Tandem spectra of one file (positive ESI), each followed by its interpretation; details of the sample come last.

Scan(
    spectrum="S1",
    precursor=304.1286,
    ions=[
    (84.0444, 9, "C4H6NO+"),
    (129.0660, 8, "C5H9N2O2+ loss of C10H9NO2"),
    (130.0508, 15, "C5H8NO3+ from *C(CCC(N)=O)C(=O)O"),
    (130.0652, 100, "C9H8N+ indolylmethyl (quinolinium)"),
    (147.0764, 12, "C5H11N2O3+ from *NC(CCC(N)=O)C(=O)O"),
    (158.0598, 11, "C10H8NO+ from *C(=O)Cc1c[nH]c2ccccc12"),
    (175.0871, 4)
]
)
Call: Likely indol-3-ylacetylglutamine, NC(=O)CCC(NC(=O)Cc1c[nH]c2ccccc12)C(=O)O (C15H17N3O4, [M+H]+). Likely class: Carboxylic acids and derivatives. Estimated probability 0.72.
Candidates for C15H17N3O4 [M+H]+, with the chance of each: indol-3-ylacetylglutamine, NC(=O)CCC(NC(=O)Cc1c[nH]c2ccccc12)C(=O)O 0.72 | none of these 0.28

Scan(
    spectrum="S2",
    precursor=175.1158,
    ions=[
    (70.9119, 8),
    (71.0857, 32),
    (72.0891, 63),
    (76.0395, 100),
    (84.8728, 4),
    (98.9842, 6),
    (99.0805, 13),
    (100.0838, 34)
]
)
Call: Losses from the precursor: C2H5NO2 to 100.0838. By mass alone: 99.0805 C6H11O+, 71.0857 C5H11+. No confident formula. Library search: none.

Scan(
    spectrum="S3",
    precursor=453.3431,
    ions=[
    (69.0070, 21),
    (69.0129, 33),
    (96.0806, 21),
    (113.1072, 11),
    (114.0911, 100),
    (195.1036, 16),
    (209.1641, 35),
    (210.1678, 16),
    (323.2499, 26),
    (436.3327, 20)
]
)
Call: By mass alone: 113.1072 C6H13N2+, 96.0806 C6H10N+. No confident formula. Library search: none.

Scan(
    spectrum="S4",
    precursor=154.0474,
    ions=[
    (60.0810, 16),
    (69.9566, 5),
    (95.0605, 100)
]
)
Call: No confident formula. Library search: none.

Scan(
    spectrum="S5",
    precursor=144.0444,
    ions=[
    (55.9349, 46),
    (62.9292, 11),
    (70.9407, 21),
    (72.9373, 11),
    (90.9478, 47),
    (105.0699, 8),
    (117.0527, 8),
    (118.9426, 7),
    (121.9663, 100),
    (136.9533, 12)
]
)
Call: No confident formula. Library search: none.

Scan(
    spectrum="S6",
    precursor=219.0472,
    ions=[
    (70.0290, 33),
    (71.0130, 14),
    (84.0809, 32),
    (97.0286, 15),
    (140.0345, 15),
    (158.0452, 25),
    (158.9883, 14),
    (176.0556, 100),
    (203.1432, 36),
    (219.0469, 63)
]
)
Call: By mass alone: 140.0345 C6H6NO3+, 70.0290 C3H4NO+. No confident formula. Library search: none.

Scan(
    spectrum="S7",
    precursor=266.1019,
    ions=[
    (60.0810, 8, "C3H10N+"),
    (68.9382, 13),
    (85.0284, 100, "C4H5O2+ loss of C9H11NO3"),
    (101.0233, 13, "C4H5O3+ from *C(=O)CCC(=O)O"),
    (120.0809, 71, "C8H10N+ phenylalanine immonium"),
    (166.0860, 11, "C9H12NO2+ from *NC(Cc1ccccc1)C(=O)O"),
    (191.0706, 19, "C11H11O3+ loss of C2H5NO2"),
    (202.0868, 17, "C12H12NO2+ loss of CH2O2 + H2O"),
    (206.1365, 7),
    (220.0970, 8, "C12H14NO3+ loss of CH2O2")
]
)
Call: Likely N-succinyl-phenylalanine, O=C(O)CCC(=O)NC(Cc1ccccc1)C(=O)O (C13H15NO5, [M+H]+). Likely class: Carboxylic acids and derivatives. Estimated probability 0.74.
Candidates for C13H15NO5 [M+H]+, with the chance of each: N-succinyl-phenylalanine, O=C(O)CCC(=O)NC(Cc1ccccc1)C(=O)O 0.74 | none of these 0.26

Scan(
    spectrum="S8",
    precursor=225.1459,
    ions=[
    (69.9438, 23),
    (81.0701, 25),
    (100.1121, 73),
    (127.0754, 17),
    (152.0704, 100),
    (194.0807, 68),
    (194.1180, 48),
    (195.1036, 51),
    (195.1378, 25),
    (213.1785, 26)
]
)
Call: By mass alone: 152.0704 C8H10NO2+, 100.1121 C6H14N+. No confident formula. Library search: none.
